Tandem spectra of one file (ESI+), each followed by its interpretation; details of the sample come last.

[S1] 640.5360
89.0593 100
133.0857 51
85.1008 23 C6H13+
71.0852 20 C5H11+
57.0702 10 C4H9+
107.0701 10 C4H11O3+
177.1118 7
83.0855 6 C6H11+
87.0441 6 C4H7O2+
117.0910 5 C6H13O2+
130.0868 4
97.1010 4 C7H13+
69.0697 4 C5H9+
Call: Tentatively CCCCCCCCCCCCCCCCCCOCCOCCOCCOCCOCCOCCOCCOCCO or a related isomer (C34H70O9, [M+NH4]+). Likely class: Organooxygen compounds. Confidence 0.61. Observed at 1344 s.
Chance of each structure for C34H70O9 [M+NH4]+: CCCCCCCCCCCCCCCCCCOCCOCCOCCOCCOCCOCCOCCOCCO: 0.61 | something else: 0.39

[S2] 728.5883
89.0594 100
133.0858 54
71.0853 26 C5H11+
85.1008 21 C6H13+
107.0702 14 C4H11O3+
87.0439 13 C4H7O2+
57.0697 12 C4H9+
73.0647 11 C4H9O+
104.1064 10
117.0911 8 C6H13O2+
177.1117 8
83.0855 6 C6H11+
97.1010 5 C7H13+
Call: Tentatively CCCCCCCCCCCCCCCCCCOCCOCCOCCOCCOCCOCCOCCOCCOCCOCCO or a related isomer (C38H78O11, [M+NH4]+). Likely class: Organooxygen compounds. Confidence 0.68. Observed at 1339 s.
Chance of each structure for C38H78O11 [M+NH4]+: CCCCCCCCCCCCCCCCCCOCCOCCOCCOCCOCCOCCOCCOCCOCCOCCO: 0.68 | something else: 0.32

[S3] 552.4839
89.0595 100
133.0860 45
71.0853 23 C5H11+
85.1010 21 C6H13+
107.0703 11 C4H11O3+
57.0698 8 C4H9+
177.1129 6
97.1011 6 C7H13+
87.0442 4 C4H7O2+
Call: Tentatively CCCCCCCCCCCCCCCCCCOCCOCCOCCOCCOCCOCCO or a related isomer (C30H62O7, [M+NH4]+). Likely class: Organooxygen compounds. Confidence 0.66. Observed at 1347 s.
Chance of each structure for C30H62O7 [M+NH4]+: CCCCCCCCCCCCCCCCCCOCCOCCOCCOCCOCCOCCO: 0.66 | something else: 0.34

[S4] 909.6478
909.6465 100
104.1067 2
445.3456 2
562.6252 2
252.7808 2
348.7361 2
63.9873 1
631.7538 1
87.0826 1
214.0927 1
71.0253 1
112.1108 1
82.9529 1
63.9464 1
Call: Ion formula probably C46H94NaO15+. Another ion of the same compound would help confirm this. Observed at 1334 s.

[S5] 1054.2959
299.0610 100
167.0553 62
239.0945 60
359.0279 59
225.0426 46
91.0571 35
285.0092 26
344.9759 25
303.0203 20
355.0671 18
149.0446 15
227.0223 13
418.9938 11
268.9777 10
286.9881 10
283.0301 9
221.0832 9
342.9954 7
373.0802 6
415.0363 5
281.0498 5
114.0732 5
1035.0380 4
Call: Likely siloxane background ion. Confidence 0.95. Observed at 1309 s.

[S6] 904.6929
89.0593 100 C4H9O2+
133.0856 47 C6H13O3+
85.1009 17 C6H13+
87.0436 14 C4H7O2+
117.0906 11 C6H13O2+
97.1009 9 C7H13+
177.1128 7 C8H17O4+
107.0704 6 C4H11O3+
83.0859 5 C6H11+
111.1173 5 C8H15+
Call: Likely formula C46H94O15 ([M+NH4]+, ion C46H98NO15+). Likely class: Organooxygen compounds. Confidence 0.86. Observed at 1334 s.
Chance of each structure for C46H94O15 [M+NH4]+: CCCCCCCCCCCCCCCCCCOCCOCCOCCOCCOCCOCCOCCOCCOCCOCCOCCOCCOCCOCCO: 0.48 | something else: 0.52

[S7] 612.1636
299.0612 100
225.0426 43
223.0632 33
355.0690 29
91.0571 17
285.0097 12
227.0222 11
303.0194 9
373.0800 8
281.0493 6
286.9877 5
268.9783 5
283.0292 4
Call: Likely siloxane background ion. Confidence 0.95. Observed at 1357 s.

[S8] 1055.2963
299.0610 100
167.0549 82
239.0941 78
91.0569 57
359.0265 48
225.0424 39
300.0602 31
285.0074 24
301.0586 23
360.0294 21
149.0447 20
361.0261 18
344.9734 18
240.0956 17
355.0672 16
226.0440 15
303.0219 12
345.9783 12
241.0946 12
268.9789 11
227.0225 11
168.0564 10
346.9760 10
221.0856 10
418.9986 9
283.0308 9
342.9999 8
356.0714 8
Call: Likely siloxane background ion. Confidence 0.95. Observed at 1371 s.

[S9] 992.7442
89.0594 100 C4H9O2+
133.0858 47 C6H13O3+
87.0438 23 C4H7O2+
85.1007 20 C6H13+
117.0908 10 C6H13O2+
107.0700 8 C4H11O3+
177.1118 8 C8H17O4+
83.0853 4 C6H11+
131.0701 4 C6H11O3+
97.1008 4 C7H13+
Call: Tentatively CCCCCCCCCCCCCCCCCCOCCOCCOCCOCCOCCOCCOCCOCCOCCOCCOCCOCCOCCOCCOCCOCCO or a related isomer (C50H102O17, [M+NH4]+). Confidence 0.51. Observed at 1329 s.
Chance of each structure for C50H102O17 [M+NH4]+: CCCCCCCCCCCCCCCCCCOCCOCCOCCOCCOCCOCCOCCOCCOCCOCCOCCOCCOCCOCCOCCOCCO: 0.51 | CC(C)CCCCCCCCCCCCCCCOCCOCCOCCOCCOCCOCCOCCOCCOCCOCCOCCOCCOCCOCCOCCOCCO: 0.04 | something else: 0.45

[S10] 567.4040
209.1533 100 C13H21O2+
289.2159 22 C19H29O2+
221.1534 16 C14H21O2+
341.2466 16 C23H33O2+
359.2568 11 C23H35O3+
153.0908 10 C9H13O2+
285.1847 9 C19H25O2+
301.2160 8 C20H29O2+
133.1010 7 C10H13+
233.1535 6 C15H21O2+
165.0907 6 C10H13O2+
151.1116 6 C10H15O+
93.0696 6 C7H9+
371.2211 5 C23H31O4+ (C13H24O lost)
317.2475 4 C21H33O2+
Call: Ion formula probably C36H55O5+. Confidence 0.64. Observed at 1316 s.

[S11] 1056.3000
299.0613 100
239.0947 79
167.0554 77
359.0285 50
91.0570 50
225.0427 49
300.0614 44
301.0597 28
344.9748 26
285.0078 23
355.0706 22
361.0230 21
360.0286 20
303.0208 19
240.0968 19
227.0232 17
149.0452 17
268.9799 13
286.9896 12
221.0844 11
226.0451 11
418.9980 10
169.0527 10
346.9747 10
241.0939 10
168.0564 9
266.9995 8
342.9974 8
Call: Likely siloxane background ion. Confidence 0.95. Observed at 1311 s.

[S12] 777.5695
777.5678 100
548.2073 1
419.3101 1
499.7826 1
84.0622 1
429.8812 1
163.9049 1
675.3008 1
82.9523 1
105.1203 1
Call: Ion formula C40H82NaO12+; adduct and structure open. Another ion of the same compound would help confirm this. Observed at 1338 s.

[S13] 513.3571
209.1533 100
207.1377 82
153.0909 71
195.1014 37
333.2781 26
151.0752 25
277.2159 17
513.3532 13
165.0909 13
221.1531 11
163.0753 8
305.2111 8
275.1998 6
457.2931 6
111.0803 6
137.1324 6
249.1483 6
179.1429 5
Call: Tentative formulas, best first: C32H49O5+ 0.89. Assuming C32H49O5+: fragments: 457.2931 C28H41O5+, 333.2781 C22H37O2+, 305.2111 C19H29O3+, 277.2159 C18H29O2+, 275.1998 C18H27O2+, 249.1483 C15H21O3+, 221.1531 C14H21O2+, 209.1533 C13H21O2+, 207.1377 C13H19O2+, 195.1014 C11H15O3+, 179.1429 C12H19O+, 165.0909 C10H13O2+, 163.0753 C10H11O2+, 153.0909 C9H13O2+, 151.0752 C9H11O2+, 137.1324 C10H17+, 111.0803 C7H11O+. Observed at 1350 s.

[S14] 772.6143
89.0594 100 C4H9O2+
133.0857 51 C6H13O3+
71.0854 22 C5H11+
85.1013 18 C6H13+
87.0443 14 C4H7O2+
177.1115 13 C8H17O4+
57.0704 12 C4H9+
117.0913 12 C6H13O2+
97.1011 11 C7H13+
194.8561 7
588.9951 6
148.0459 6
134.0040 5
323.8181 5
163.8353 5
686.1436 5
70.0286 5
582.9257 5
90.0700 5
537.3103 5
115.1075 5
276.2600 5
577.0483 5
549.8270 4
61.9988 4
Call: Tentatively CCCCCCCCCCCCCCCCCCOCCOCCOCCOCCOCCOCCOCCOCCOCCOCCOCCO or a related isomer (C40H82O12, [M+NH4]+). Likely class: Organooxygen compounds. Confidence 0.55. Observed at 1340 s.
Chance of each structure for C40H82O12 [M+NH4]+: CCCCCCCCCCCCCCCCCCOCCOCCOCCOCCOCCOCCOCCOCCOCCOCCOCCO: 0.55 | something else: 0.45

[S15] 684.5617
89.0593 100
133.0858 49
71.0852 24 C5H11+
85.1011 19 C6H13+
97.1010 12 C7H13+
107.0703 11 C4H11O3+
57.0701 11 C4H9+
177.1118 8
87.0439 8 C4H7O2+
73.0648 7 C4H9O+
359.0286 6
117.0909 6 C6H13O2+
591.2823 6
214.0625 5
472.9438 4
Call: Tentatively CCCCCCCCCCCCCCCCCCOCCOCCOCCOCCOCCOCCOCCOCCOCCO or a related isomer (C36H74O10, [M+NH4]+). Likely class: Organooxygen compounds. Confidence 0.52. Observed at 1343 s.
Chance of each structure for C36H74O10 [M+NH4]+: CCCCCCCCCCCCCCCCCCOCCOCCOCCOCCOCCOCCOCCOCCOCCO: 0.52 | something else: 0.48

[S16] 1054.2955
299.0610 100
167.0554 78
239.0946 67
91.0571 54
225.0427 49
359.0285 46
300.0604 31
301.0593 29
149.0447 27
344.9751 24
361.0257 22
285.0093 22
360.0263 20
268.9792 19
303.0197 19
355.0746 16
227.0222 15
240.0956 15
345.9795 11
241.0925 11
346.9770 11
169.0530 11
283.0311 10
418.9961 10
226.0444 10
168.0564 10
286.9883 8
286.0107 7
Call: Likely siloxane background ion. Confidence 0.95. Observed at 1387 s.

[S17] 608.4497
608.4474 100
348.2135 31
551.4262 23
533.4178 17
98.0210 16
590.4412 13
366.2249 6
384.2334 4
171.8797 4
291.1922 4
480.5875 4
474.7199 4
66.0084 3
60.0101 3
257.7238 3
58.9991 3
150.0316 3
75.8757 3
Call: Neutral losses: C2H5NO2 to 533.4178. Tentative formulas, best first: C33H63NNaO7+ 0.59. The first would be C33H63NO7 as [M+Na]+. Assuming C33H63NNaO7+: peaks explained: 551.4262 C31H60NaO6+, 384.2334 C18H35NNaO6+, 366.2249 C18H33NNaO5+, 348.2135 C18H31NNaO4+, 291.1922 C16H28NaO3+, 98.0210 C2H5NNaO2+. Observed at 1353 s.

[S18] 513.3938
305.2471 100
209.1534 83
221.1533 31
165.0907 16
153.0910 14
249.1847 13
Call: Tentative formulas, best first: C33H53O4+ 0.89. Assuming C33H53O4+: assigned ions: 305.2471 C20H33O2+, 249.1847 C16H25O2+, 221.1533 C14H21O2+, 209.1534 C13H21O2+, 165.0907 C10H13O2+, 153.0910 C9H13O2+. Observed at 1381 s.

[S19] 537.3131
327.0778 100 C18H16O4P+
397.1561 74 C23H26O4P+ (C10H20 lost)
467.2344 30 C28H36O4P+ (C5H10 lost)
328.0812 18
398.1595 18
71.0853 13 C5H11+
468.2376 9
537.3124 5 precursor
Call: Tentatively tris[4-(2-methylbutan-2-yl)phenyl] phosphate, CCC(C)(C)c1ccc(OP(=O)(Oc2ccc(C(C)(C)CC)cc2)Oc2ccc(C(C)(C)CC)cc2)cc1 or a related isomer (C33H45O4P, [M+H]+). Confidence 0.50. Observed at 1359 s.
Chance of each structure for C33H45O4P [M+H]+: tris[4-(2-methylbutan-2-yl)phenyl] phosphate, CCC(C)(C)c1ccc(OP(=O)(Oc2ccc(C(C)(C)CC)cc2)Oc2ccc(C(C)(C)CC)cc2)cc1: 0.42 | tris[2-(2-methylbutan-2-yl)phenyl] phosphate, CCC(C)(C)c1ccccc1OP(=O)(Oc1ccccc1C(C)(C)CC)Oc1ccccc1C(C)(C)CC: 0.10 | something else: 0.48

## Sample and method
Source: Ostreopsis
Mass spectrometer: LTQ Orbitrap Elite
Preparation in this study: Culture supernatant extracted by solid phase extraction on PPL at pH 2 or pH 8, eluted with methanol; LC-MS/MS on LTQ Orbitrap Elite, HCD 25 fragmentation in some runs.
Method: high m/z range
Extract: PPL solid phase extraction at pH 8
Material: culture supernatant
Project: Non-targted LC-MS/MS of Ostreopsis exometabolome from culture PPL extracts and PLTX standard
Tags: Ostreopsis, DOM, exometabolome
Accession: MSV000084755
